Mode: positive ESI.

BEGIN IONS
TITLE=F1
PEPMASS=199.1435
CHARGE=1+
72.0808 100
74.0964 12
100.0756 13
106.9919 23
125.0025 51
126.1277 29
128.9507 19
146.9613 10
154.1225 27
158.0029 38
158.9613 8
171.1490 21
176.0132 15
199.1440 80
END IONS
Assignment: Best ion formula, uncertain: C10H19N2O2+. Estimated probability 0.78. Retention 3.0 min.
Peak formulas, by exact mass: 72.0808 = C4H10N+; 74.0964 = C4H12N+; 100.0756 = C5H10NO+ (loss of C5H9NO); 126.1277 = C8H16N+ (loss of C2H3NO2); 154.1225 = C9H16NO+ (loss of CH3NO); 171.1490 = C9H19N2O+ (loss of CO); 199.1440 = C10H19N2O2+ precursor
Candidates, with the chance of each: 3,6-Diisopropylpiperazine-2,5-dione, CC(C)C1NC(=O)C(C(C)C)NC1=O as [M+H]+, p=35%; Valylvaline, CC(C)C(N)C(=O)NC(C(=O)O)C(C)C as [M+H-H2O]+, p=4%; 3-ethyl-3-methyl-6-propan-2-ylpiperazine-2,5-dione, CCC1(C)NC(=O)C(C(C)C)NC1=O as [M+H]+, p=4%; other, p=57%

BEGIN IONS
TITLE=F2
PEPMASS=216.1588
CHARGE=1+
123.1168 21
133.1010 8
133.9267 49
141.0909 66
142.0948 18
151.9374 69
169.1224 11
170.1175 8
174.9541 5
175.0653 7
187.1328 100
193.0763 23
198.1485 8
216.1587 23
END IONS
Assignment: Best ion formula, uncertain: C11H22NO3+. Estimated probability 0.53. Retention 3.0 min.
Peak formulas, by exact mass: 123.1168 = C9H15+ (loss of C2H7NO3); 133.1010 = C10H13+ (loss of CH9NO3); 141.0909 = C8H13O2+ (loss of C3H9NO); 169.1224 = C10H17O2+ (loss of CH5NO); 170.1175 = C9H16NO2+ (loss of C2H6O); 187.1328 = C10H19O3+ (loss of CH3N); 198.1485 = C11H20NO2+ (loss of H2O); 216.1587 = C11H22NO3+ precursor

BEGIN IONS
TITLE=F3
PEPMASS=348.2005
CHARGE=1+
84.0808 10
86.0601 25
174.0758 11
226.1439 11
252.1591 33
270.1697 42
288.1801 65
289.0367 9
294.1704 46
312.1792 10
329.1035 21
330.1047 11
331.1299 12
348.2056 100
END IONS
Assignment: Mass differences fit 3 H2O to 294.1704, C2H4O2 to 288.1801. Low-mass fragments fit 86.0601 C4H8NO+, 84.0808 C5H10N+. Ranked ion formulas (unconfirmed): C16H30NO7+, score 0.48. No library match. Retention 3.0 min.

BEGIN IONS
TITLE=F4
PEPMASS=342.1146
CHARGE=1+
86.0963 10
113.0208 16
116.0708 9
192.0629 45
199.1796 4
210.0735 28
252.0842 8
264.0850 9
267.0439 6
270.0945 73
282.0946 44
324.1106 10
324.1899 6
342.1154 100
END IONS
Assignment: Best ion formula, uncertain: C13H21NNaO8+. Estimated probability 0.89. Retention 3.1 min.
Peak formulas, by exact mass: 86.0963 = C5H12N+; 113.0208 = C3H6NaO3+; 116.0708 = C5H10NO2+; 192.0629 = C8H11NNaO3+; 210.0735 = C8H13NNaO4+; 252.0842 = C10H15NNaO5+ (loss of C3H6O3); 264.0850 = C11H15NNaO5+ (loss of C2H6O3); 270.0945 = C10H17NNaO6+ (loss of C3H4O2); 282.0946 = C11H17NNaO6+ (loss of C2H4O2); 342.1154 = C13H21NNaO8+ precursor

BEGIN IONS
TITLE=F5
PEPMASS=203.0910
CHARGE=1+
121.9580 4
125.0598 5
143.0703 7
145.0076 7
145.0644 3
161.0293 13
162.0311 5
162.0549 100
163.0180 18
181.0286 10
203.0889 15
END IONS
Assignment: Low-mass fragments fit 143.0703 C7H11O3+, 125.0598 C7H9O2+. Formula: undetermined. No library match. Retention 3.2 min.

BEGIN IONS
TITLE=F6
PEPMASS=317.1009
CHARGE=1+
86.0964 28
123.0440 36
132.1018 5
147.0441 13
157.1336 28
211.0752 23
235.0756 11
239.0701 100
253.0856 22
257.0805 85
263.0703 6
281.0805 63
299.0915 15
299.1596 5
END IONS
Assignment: Mass differences fit H2O to 299.0915, 2 H2O to 281.0805, C2H4O2 to 257.0805, CH2O2 + H2O to 253.0856. Ranked ion formulas (unconfirmed): C10H17N6O4S+, score 0.57. If right, neutral C10H16N6O4S, [M+H]+. Assuming C10H17N6O4S+: main product ions: 299.0915 C10H15N6O3S+, 281.0805 C10H13N6O2S+, 263.0703 C10H11N6OS+, 257.0805 C8H13N6O2S+, 253.0856 C9H13N6OS+, 239.0701 C8H11N6OS+, 235.0756 C9H11N6S+, 157.1336 C8H17N2O+, 132.1018 C6H14NO2+, 86.0964 C5H12N+. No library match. Retention 3.3 min.

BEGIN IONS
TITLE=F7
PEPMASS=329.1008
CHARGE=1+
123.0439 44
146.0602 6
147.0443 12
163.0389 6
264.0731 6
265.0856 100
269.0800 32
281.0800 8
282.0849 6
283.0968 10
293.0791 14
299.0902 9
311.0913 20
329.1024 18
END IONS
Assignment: Tentatively Americanin D, O=CC=Cc1cc(O)c2c(c1)C(CO)C(c1ccc(O)c(O)c1)O2 (C18H16O6, [M+H]+). Estimated probability 0.52. Retention 3.3 min.
Peak formulas, by exact mass: 123.0439 = C7H7O2+; 147.0443 = C9H7O2+; 163.0389 = C9H7O3+; 265.0856 = C17H13O3+ (loss of CH2O2 + H2O); 269.0800 = C16H13O4+ (loss of C2H4O2); 281.0800 = C17H13O4+ (loss of CH4O2); 283.0968 = C17H15O4+ (loss of CH2O2); 299.0902 = C17H15O5+ (loss of CH2O); 311.0913 = C18H15O5+ (loss of H2O); 329.1024 = C18H17O6+ precursor
Candidates for C18H16O6 [M+H]+, with the chance of each: Americanin D, O=CC=Cc1cc(O)c2c(c1)C(CO)C(c1ccc(O)c(O)c1)O2, p=52%; Americanin a, O=CC=Cc1ccc2c(c1)OC(CO)C(c1ccc(O)c(O)c1)O2, p=18%; other, p=30%

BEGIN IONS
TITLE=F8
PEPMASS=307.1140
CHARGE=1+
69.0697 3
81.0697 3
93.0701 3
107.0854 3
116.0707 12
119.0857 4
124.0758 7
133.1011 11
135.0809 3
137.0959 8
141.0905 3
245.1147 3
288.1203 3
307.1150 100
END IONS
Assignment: Low-mass fragments fit 137.0959 C9H13O+, 135.0809 C9H11O+, 133.1011 C10H13+, 119.0857 C9H11+, 116.0707 C5H10NO2+, 107.0854 C8H11+, 93.0701 C7H9+, 81.0697 C6H9+, 69.0697 C5H9+. Formula: undetermined. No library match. Retention 3.4 min.

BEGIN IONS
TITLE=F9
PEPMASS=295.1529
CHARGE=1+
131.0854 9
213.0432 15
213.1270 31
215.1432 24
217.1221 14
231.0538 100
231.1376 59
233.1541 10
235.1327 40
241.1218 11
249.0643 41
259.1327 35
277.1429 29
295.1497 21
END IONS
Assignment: Likely formula C16H22O5 ([M+H]+, ion C16H23O5+). Estimated probability 0.95. Retention 3.5 min.
Peak formulas, by exact mass: 131.0854 = C10H11+; 213.1270 = C15H17O+ (loss of CH6O4); 215.1432 = C15H19O+ (loss of CH4O4); 217.1221 = C14H17O2+ (loss of C2H6O3); 231.1376 = C15H19O2+ (loss of CH2O2 + H2O); 233.1541 = C15H21O2+ (loss of CH2O3); 235.1327 = C14H19O3+ (loss of C2H4O2); 241.1218 = C16H17O2+ (loss of 3 H2O); 259.1327 = C16H19O3+ (loss of 2 H2O); 277.1429 = C16H21O4+ (loss of H2O)

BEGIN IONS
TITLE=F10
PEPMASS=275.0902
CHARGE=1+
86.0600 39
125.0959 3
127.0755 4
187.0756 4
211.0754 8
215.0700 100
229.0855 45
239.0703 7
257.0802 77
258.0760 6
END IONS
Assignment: Likely formula C15H14O5 ([M+H]+, ion C15H15O5+). Estimated probability 0.87. Retention 3.5 min.
Peak formulas, by exact mass: 187.0756 = C12H11O2+ (loss of C3H4O3); 211.0754 = C14H11O2+ (loss of CH2O2 + H2O); 215.0700 = C13H11O3+ (loss of C2H4O2); 229.0855 = C14H13O3+ (loss of CH2O2); 239.0703 = C15H11O3+ (loss of 2 H2O); 257.0802 = C15H13O4+ (loss of H2O)

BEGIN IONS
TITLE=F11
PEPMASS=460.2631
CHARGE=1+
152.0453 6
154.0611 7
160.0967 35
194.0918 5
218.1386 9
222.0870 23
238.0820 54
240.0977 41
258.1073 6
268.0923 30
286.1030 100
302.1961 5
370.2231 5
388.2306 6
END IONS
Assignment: Low-mass fragments fit 160.0967 C7H14NO3+, 154.0611 C6H8N3O2+, 152.0453 C6H6N3O2+. Formula: undetermined. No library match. Retention 3.7 min.

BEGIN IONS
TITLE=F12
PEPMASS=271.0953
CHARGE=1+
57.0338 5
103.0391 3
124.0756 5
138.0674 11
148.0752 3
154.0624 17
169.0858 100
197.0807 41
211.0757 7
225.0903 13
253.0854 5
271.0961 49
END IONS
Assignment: Composition C16H15O4+; not identified further. Retention 3.7 min.

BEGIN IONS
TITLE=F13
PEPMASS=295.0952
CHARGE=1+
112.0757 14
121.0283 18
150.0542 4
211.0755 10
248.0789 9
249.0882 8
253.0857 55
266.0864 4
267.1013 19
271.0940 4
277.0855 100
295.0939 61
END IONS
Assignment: Mass differences fit H2O to 277.0855, CO to 267.1013, C2H2O to 253.0857. Low-mass fragments fit 112.0757 C6H10NO+. Formula: undetermined. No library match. Retention 3.7 min.

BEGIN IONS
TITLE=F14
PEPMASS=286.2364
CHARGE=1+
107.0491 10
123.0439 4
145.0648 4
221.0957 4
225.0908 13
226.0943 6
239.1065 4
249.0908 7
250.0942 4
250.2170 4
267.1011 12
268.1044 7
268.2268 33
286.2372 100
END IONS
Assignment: Likely formula C16H31NO3 ([M+H]+, ion C16H32NO3+). Retention 3.7 min.

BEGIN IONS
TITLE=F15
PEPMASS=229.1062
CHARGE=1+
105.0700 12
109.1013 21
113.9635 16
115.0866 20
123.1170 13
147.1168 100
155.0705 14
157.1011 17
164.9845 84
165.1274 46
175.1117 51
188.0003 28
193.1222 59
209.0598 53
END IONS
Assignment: Composition C11H17O5+; not identified further. This scan alone may not settle the call. Much of the strong signal is not assigned to this ion. Retention 3.8 min.

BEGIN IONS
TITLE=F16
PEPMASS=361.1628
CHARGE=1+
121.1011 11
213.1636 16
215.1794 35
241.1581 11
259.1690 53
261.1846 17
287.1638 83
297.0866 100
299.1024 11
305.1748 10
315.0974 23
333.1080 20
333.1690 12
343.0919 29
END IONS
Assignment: Composition C20H25O6+; not identified further. Estimated probability 0.98. Retention 3.8 min.
Peak formulas, by exact mass: 121.1011 = C9H13+; 213.1636 = C16H21+; 215.1794 = C16H23+; 241.1581 = C17H21O+; 259.1690 = C17H23O2+; 261.1846 = C17H25O2+ (loss of C3O4); 287.1638 = C18H23O3+ (loss of C2H2O3); 305.1748 = C18H25O4+ (loss of C2O2); 333.1690 = C19H25O5+ (loss of CO)

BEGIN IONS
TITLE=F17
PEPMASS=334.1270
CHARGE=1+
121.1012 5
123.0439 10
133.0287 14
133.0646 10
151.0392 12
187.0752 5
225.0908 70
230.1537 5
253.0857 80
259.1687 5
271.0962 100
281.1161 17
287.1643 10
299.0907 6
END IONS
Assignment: Likely formula C17H16O6 ([M+NH4]+, ion C17H20NO6+). Estimated probability 0.83. Retention 3.8 min.
Peak formulas, by exact mass: 121.1012 = C9H13+; 123.0439 = C7H7O2+; 133.0287 = C8H5O2+; 133.0646 = C9H9O+; 151.0392 = C8H7O3+; 187.0752 = C12H11O2+; 225.0908 = C15H13O2+; 253.0857 = C16H13O3+ (loss of CH7NO3); 271.0962 = C16H15O4+ (loss of CH5NO2); 299.0907 = C17H15O5+ (loss of H2O + NH3)

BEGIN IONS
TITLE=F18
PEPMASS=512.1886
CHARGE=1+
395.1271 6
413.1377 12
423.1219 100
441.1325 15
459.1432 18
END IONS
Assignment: Ranked ion formulas (unconfirmed): C27H30NO9+, score 0.84. Assuming C27H30NO9+: fragments: 459.1432 C27H23O7+, 441.1325 C27H21O6+, 423.1219 C27H19O5+, 413.1377 C26H21O5+, 395.1271 C26H19O4+. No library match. Retention 3.9 min.

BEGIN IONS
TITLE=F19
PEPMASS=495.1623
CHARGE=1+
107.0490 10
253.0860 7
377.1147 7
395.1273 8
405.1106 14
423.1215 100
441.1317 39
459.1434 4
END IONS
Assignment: Best ion formula, uncertain: C27H27O9+. Estimated probability 0.51. Retention 4.1 min.
Peak formulas, by exact mass: 107.0490 = C7H7O+; 253.0860 = C16H13O3+; 395.1273 = C26H19O4+; 405.1106 = C27H17O4+ (loss of H10O5); 423.1215 = C27H19O5+ (loss of H8O4); 441.1317 = C27H21O6+ (loss of 3 H2O)

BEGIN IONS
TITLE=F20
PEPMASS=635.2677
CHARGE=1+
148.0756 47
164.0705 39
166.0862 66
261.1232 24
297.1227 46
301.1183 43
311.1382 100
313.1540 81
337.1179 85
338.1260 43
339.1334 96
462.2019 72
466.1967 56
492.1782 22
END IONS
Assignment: Formula: undetermined. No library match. Retention 4.2 min.

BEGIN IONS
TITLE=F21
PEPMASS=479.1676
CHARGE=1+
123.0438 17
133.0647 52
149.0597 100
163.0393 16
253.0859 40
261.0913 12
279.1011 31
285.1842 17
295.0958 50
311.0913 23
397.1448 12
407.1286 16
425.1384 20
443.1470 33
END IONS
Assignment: Likely formula C27H26O8 ([M+H]+, ion C27H27O8+). Estimated probability 0.85. Retention 4.2 min.
Peak formulas, by exact mass: 123.0438 = C7H7O2+; 133.0647 = C9H9O+; 149.0597 = C9H9O2+; 163.0393 = C9H7O3+; 253.0859 = C16H13O3+; 261.0913 = C18H13O2+; 279.1011 = C18H15O3+; 295.0958 = C18H15O4+; 311.0913 = C18H15O5+; 407.1286 = C27H19O4+ (loss of H8O4); 425.1384 = C27H21O5+ (loss of 3 H2O); 443.1470 = C27H23O6+ (loss of 2 H2O)

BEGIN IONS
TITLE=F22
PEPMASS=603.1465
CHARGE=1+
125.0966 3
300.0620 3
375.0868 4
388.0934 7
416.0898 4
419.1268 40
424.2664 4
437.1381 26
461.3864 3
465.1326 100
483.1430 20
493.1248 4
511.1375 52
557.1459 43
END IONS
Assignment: Ranked ion formulas (unconfirmed): C32H27O12+, score 0.78. If right, neutral C32H26O12, [M+H]+. Assuming C32H27O12+: main product ions: 557.1459 C31H25O10+, 511.1375 C30H23O8+, 483.1430 C29H23O7+, 465.1326 C29H21O6+, 437.1381 C28H21O5+, 419.1268 C28H19O4+. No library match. Retention 4.4 min.

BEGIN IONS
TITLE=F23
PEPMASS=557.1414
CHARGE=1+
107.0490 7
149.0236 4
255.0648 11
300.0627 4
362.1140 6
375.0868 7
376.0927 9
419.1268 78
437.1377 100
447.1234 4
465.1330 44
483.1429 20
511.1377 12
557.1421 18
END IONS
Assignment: Best ion formula, uncertain: C31H25O10+. Estimated probability 0.83. Retention 4.4 min.
Peak formulas, by exact mass: 107.0490 = C7H7O+; 149.0236 = C8H5O3+; 255.0648 = C15H11O4+; 375.0868 = C22H15O6+; 419.1268 = C28H19O4+; 437.1377 = C28H21O5+; 465.1330 = C29H21O6+ (loss of C2H4O4); 483.1429 = C29H23O7+ (loss of C2H2O3); 511.1377 = C30H23O8+ (loss of CH2O2); 557.1421 = C31H25O10+ precursor

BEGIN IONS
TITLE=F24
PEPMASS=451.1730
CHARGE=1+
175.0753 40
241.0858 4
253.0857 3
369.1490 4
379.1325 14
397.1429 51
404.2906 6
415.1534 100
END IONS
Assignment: Best ion formula, uncertain: C26H27O7+. Another ion of the same compound would help confirm this. Estimated probability 0.72. Retention 4.4 min.
Peak formulas, by exact mass: 175.0753 = C11H11O2+; 379.1325 = C26H19O3+ (loss of H8O4); 397.1429 = C26H21O4+ (loss of 3 H2O); 415.1534 = C26H23O5+ (loss of 2 H2O)

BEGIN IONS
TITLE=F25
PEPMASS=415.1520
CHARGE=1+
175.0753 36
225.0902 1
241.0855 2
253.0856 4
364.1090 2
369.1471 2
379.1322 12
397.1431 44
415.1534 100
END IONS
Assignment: Best ion formula, uncertain: C26H23O5+. Estimated probability 0.66. Retention 4.4 min.
Peak formulas, by exact mass: 175.0753 = C11H11O2+; 241.0855 = C15H13O3+; 253.0856 = C16H13O3+; 369.1471 = C25H21O3+ (loss of CH2O2); 379.1322 = C26H19O3+ (loss of 2 H2O); 397.1431 = C26H21O4+ (loss of H2O); 415.1534 = C26H23O5+ precursor

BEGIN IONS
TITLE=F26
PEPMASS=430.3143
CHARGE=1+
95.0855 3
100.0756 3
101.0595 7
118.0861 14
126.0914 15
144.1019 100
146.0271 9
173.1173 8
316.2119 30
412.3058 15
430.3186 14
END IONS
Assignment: Likely the lipid CAR 16:1;O2 (C23H43NO6, [M+H]+). This scan alone may not settle the call. Estimated probability 0.74. Retention 4.5 min.
Peak formulas, by exact mass: 101.0595 = C5H9O2+; 118.0861 = C5H12NO2+; 126.0914 = C7H12NO+; 144.1019 = C7H14NO2+; 173.1173 = C9H17O3+; 316.2119 = C16H30NO5+; 412.3058 = C23H42NO5+ (loss of H2O); 430.3186 = C23H44NO6+ precursor

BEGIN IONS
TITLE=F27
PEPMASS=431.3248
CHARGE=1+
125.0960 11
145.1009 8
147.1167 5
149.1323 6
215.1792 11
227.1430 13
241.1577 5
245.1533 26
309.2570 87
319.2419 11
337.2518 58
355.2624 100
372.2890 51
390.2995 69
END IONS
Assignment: Best ion formula, uncertain: C26H43N2O3+. Another ion of the same compound would help confirm this. Estimated probability 0.90. Retention 4.6 min.
Peak formulas, by exact mass: 125.0960 = C8H13O+; 145.1009 = C11H13+; 147.1167 = C11H15+; 149.1323 = C11H17+; 215.1792 = C16H23+; 227.1430 = C16H19O+; 241.1577 = C17H21O+; 245.1533 = C16H21O2+; 309.2570 = C23H33+; 319.2419 = C24H31+; 337.2518 = C24H33O+ (loss of C2H10N2O2); 355.2624 = C24H35O2+ (loss of C2H8N2O); 372.2890 = C24H38NO2+ (loss of C2H5NO); 390.2995 = C24H40NO3+ (loss of C2H3N)

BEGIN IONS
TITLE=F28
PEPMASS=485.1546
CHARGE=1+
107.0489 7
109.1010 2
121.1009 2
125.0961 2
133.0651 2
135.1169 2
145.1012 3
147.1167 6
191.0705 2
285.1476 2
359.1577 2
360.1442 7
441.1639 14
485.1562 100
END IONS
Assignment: Likely formula C27H26O7 ([M+Na]+, ion C27H26NaO7+). Another ion of the same compound would help confirm this. Estimated probability 0.81. Retention 4.7 min.
Peak formulas, by exact mass: 107.0489 = C7H7O+; 109.1010 = C8H13+; 121.1009 = C9H13+; 125.0961 = C8H13O+; 133.0651 = C9H9O+; 135.1169 = C10H15+; 145.1012 = C11H13+; 147.1167 = C11H15+; 191.0705 = C11H11O3+; 285.1476 = C18H21O3+; 485.1562 = C27H26NaO7+ precursor

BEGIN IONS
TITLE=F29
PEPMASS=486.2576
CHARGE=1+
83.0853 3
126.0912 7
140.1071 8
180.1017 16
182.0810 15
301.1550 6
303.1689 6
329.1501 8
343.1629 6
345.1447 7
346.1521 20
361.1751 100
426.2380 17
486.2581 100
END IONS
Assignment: Best ion formula, uncertain: C26H36N3O6+. Estimated probability 0.72. Retention 5.0 min.
Peak formulas, by exact mass: 126.0912 = C7H12NO+; 140.1071 = C8H14NO+; 180.1017 = C10H14NO2+; 182.0810 = C9H12NO3+; 301.1550 = C17H21N2O3+; 303.1689 = C17H23N2O3+; 329.1501 = C18H21N2O4+; 345.1447 = C18H21N2O5+; 346.1521 = C18H22N2O5+•; 361.1751 = C19H25N2O5+; 426.2380 = C24H32N3O4+ (loss of C2H4O2); 486.2581 = C26H36N3O6+ precursor

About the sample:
Sample origin: Ovis aries
MS platform: Q Exactive
Run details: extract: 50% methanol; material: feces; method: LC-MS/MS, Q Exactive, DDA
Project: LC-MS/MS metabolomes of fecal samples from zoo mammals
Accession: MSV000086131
